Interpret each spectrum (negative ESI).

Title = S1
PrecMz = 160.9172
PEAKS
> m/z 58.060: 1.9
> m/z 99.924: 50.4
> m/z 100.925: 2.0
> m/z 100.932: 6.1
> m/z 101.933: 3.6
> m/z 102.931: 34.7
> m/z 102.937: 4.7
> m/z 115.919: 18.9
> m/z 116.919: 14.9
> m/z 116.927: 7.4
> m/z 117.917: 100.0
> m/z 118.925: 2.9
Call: Reads as inorganic or metal-containing ion. The spectrum may be mixed. Retention time: 11.0 min. Energy setting: 21.5.

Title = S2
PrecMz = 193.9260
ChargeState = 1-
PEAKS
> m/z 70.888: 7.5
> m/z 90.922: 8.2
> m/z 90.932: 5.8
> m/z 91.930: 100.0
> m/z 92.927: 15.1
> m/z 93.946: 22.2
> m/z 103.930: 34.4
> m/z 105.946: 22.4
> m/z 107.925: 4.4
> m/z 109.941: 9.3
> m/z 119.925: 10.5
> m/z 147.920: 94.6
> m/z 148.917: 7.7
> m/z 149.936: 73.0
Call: Reads as inorganic or metal-containing ion. Retention time: 11.1 min. Energy setting: 21.5.

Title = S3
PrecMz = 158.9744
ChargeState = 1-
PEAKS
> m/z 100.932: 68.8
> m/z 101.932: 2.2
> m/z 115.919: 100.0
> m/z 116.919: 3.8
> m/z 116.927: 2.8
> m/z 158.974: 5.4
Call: Reads as inorganic or metal-containing ion. Retention time: 11.0 min. Energy setting: 21.5.

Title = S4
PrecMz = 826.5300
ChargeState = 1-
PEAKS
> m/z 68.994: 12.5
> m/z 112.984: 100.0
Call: Ion formula C42H77NNaO13-; adduct and structure open. This ion alone may not settle the call. Retention time: 11.1 min. Energy setting: 21.5.

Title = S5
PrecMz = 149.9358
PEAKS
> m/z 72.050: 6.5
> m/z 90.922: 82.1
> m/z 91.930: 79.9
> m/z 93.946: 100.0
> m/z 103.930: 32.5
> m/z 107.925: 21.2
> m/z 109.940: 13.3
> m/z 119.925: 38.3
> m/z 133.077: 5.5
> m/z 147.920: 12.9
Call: Reads as inorganic or metal-containing ion. Retention time: 11.1 min. Energy setting: 21.5.

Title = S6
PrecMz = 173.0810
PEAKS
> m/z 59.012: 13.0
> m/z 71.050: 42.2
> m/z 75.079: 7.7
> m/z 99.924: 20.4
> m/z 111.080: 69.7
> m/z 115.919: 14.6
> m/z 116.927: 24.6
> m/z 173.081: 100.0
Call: Reads as inorganic or metal-containing ion. A better scan would help confirm this. Retention time: 11.1 min. Energy setting: 21.5.

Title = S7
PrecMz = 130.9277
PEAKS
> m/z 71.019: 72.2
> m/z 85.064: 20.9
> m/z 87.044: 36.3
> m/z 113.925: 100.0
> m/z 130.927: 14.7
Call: Reads as inorganic or metal-containing ion. A better scan would help confirm this. The spectrum may be mixed. Retention time: 11.0 min. Energy setting: 21.5.

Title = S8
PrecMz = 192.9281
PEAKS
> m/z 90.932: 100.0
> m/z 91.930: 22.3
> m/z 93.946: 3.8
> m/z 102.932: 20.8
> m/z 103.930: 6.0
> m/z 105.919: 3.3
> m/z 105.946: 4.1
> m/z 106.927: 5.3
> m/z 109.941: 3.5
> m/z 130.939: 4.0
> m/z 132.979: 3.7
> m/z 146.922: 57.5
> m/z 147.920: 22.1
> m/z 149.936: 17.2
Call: Reads as inorganic or metal-containing ion. Retention time: 11.1 min. Energy setting: 21.5.

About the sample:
Source: Solanum lycopersicum
MS platform: Thermo Q Exactive Plus Orbitrap
Run details: method: C30 reversed phase, negative mode; material: roots; strain: Moneymaker; treatment: hypoxia (48 h waterlogging); extract: isopropanol/chloroform/methanol lipid extraction
Title: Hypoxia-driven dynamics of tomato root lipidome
